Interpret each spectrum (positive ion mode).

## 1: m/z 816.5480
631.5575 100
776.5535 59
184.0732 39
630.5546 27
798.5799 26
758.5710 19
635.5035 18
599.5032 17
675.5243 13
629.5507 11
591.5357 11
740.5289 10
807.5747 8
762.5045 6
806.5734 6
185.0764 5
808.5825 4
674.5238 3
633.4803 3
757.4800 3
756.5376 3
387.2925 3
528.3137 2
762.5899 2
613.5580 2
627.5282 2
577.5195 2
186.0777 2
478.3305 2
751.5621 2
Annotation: Tentative composition C45H80NNaO8P+. Another ion of the same compound would help confirm this. Confidence 0.52. It comes off at 366 s.

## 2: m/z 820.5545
816.5745 100
184.0737 59 C5H15NO4P+
631.5584 41
385.2743 38 C25H37O3+
630.5587 10
760.5894 8
338.3057 7 C21H40NO2+
758.5692 7
675.5275 5
629.5502 5 C41H73O4+
807.5735 4
817.9976 3
776.5576 3
808.5736 3
815.5825 3
806.5694 3
633.4927 2
436.2792 2
776.5267 2
635.5371 2
198.0894 2
798.5595 2
599.5081 2
761.4626 2
Annotation: Tentative composition C46H79NO9P+. This scan alone may not settle the call. Confidence 0.71. It comes off at 366 s.

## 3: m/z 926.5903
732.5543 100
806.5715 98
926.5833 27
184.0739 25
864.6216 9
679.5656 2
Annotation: Tentative composition C51H86NNaO10P+. Another ion of the same compound would help confirm this. Confidence 0.57. It comes off at 368 s.

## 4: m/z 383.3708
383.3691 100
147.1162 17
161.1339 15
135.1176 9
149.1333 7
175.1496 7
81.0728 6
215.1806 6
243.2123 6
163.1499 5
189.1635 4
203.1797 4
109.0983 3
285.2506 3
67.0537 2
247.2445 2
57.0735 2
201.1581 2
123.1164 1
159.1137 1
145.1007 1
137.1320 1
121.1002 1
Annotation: Fragments with one fitting formula: 149.1333 C11H17+, 147.1162 C11H15+, 135.1176 C10H15+, 123.1164 C9H15+, 67.0537 C5H7+. Formula: undetermined. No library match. It comes off at 379 s.

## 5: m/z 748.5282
746.5707 100
184.0739 99 C5H15NO4P+
361.2742 46 C23H37O3+
388.2621 31
607.5089 29 C41H67O3+
359.2582 29 C23H35O3+
390.2769 18 C20H41NO4P+
185.0768 13
186.0778 5
484.2831 4 C25H43NO6P+
385.2742 3
730.5195 3
482.2643 3
746.1586 2
Annotation: Composition C43H75NO7P+; not identified further. Confidence 0.99. It comes off at 382 s.

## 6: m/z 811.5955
811.5951 100 C45H84N2O8P+ (precursor)
184.0738 15 C5H15NO4P+
649.5204 11
790.5670 5
185.0768 5
186.0784 3
805.5623 2
747.5741 2
605.5472 1
809.0280 1
Annotation: Tentative composition C45H84N2O8P+. Confidence 0.56. It comes off at 383 s.

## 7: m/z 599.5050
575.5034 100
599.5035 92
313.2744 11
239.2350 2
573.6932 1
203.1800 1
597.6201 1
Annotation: Formula candidates: C39H67O4+, score 0.75. Top candidate: [M+H]+ of C39H66O4. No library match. It comes off at 384 s.

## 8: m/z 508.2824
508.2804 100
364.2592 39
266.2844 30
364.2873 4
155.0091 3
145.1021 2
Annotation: Tentative composition C27H43NO6P+. This scan alone may not settle the call. It comes off at 394 s.

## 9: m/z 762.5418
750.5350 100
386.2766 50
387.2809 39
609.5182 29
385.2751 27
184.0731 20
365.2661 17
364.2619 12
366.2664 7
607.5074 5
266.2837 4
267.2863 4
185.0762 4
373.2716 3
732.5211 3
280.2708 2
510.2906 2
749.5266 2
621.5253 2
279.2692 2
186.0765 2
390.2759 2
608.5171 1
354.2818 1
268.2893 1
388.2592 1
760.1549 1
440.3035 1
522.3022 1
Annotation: Tentative composition C44H77NO7P+. This scan alone may not settle the call. It comes off at 395 s.

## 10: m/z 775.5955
385.2749 100 C25H37O3+
386.2782 82
390.2780 54
634.5285 40
391.2816 38
757.5367 7
509.2868 7
633.5259 6
508.2826 5
292.3008 5 C20H38N+
773.0950 4
184.0736 3
293.3044 2
305.2840 2
464.3152 2
465.3188 1
306.2873 1
354.2805 1
185.0768 1
Annotation: Tentatively the lipid PC 34:2 (C42H80NO8P, [M+NH4]+). This scan alone may not settle the call. Confidence 0.52. It comes off at 397 s.

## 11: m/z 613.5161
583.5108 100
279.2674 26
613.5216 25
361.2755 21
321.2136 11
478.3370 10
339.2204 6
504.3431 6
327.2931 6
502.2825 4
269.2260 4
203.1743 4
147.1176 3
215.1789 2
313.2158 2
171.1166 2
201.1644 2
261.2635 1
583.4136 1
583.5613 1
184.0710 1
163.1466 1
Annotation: Formula candidates: C40H69O4+, score 0.15. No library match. It comes off at 402 s.

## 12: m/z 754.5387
754.5406 100 C42H77NO8P+ (precursor)
613.5183 99 C40H69O4+
744.5887 67
184.0729 11 C5H15NO4P+
327.2879 9 C20H39O3+
700.5290 9 C39H75NO7P+
706.5721 5
603.5279 4
337.2729 2
390.2979 2
389.2965 1
364.2602 1
388.2901 1
330.2798 1
Annotation: Composition C42H77NO8P+; not identified further. This scan alone may not settle the call. Confidence 0.94. It comes off at 402 s.

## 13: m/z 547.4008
305.1377 100 C17H21O5+
193.0127 25 C9H5O5+
547.4019 19 C33H55O6+ (precursor)
323.1519 10
435.2794 3
57.0711 3
365.1920 2
71.0882 2
165.0233 1
113.1333 1
Annotation: C33H55O6+; most likely C33H54O6 as [M+H]+. No structure assigned. Class: Benzene and substituted derivatives. Confidence 0.97. It comes off at 404 s.
Ranked candidates for C33H54O6 [M+H]+: Tris(2-ethylhexyl)trimellitate, CCCCC(CC)COC(=O)c1ccc(C(=O)OCC(CC)CCCC)c(C(=O)OCC(CC)CCCC)c1: 30% | trioctyl benzene-1,2,4-tricarboxylate, CCCCCCCCOC(=O)c1ccc(C(=O)OCCCCCCCC)c(C(=O)OCCCCCCCC)c1: 15% | tris(6-methylheptyl) benzene-1,2,4-tricarboxylate, CC(C)CCCCCOC(=O)c1ccc(C(=O)OCCCCCC(C)C)c(C(=O)OCCCCCC(C)C)c1: 14% | something else: 41%

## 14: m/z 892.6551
838.6223 100 C48H88NO8S+
834.6023 37
836.6118 33
184.0726 16 C9H12O4+•
892.6537 8 C48H94NO11S+ (precursor)
780.5877 5
837.6258 4
653.5544 3
185.0757 3
186.0769 1
526.3220 1
Annotation: Tentatively the lipid SHexCer 42:0;O3 (C48H95NO12S, [M+H-H2O]+). Confidence 0.56. It comes off at 409 s.

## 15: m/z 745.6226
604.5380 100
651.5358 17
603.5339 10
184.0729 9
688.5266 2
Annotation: Composition C42H86N2O6P+; not identified further. It comes off at 412 s.

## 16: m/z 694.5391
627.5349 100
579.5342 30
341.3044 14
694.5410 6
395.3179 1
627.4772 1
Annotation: Tentative composition C37H77NO8P+. It comes off at 417 s.

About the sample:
Sample origin: Rattus norvegicus
Preparation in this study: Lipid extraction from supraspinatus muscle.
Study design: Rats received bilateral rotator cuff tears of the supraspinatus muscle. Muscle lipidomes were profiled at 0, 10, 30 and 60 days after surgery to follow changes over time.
Setting: right shoulder
Health: rotator cuff tear
Material: supraspinatus muscle
Time: 30 days after surgery
Title: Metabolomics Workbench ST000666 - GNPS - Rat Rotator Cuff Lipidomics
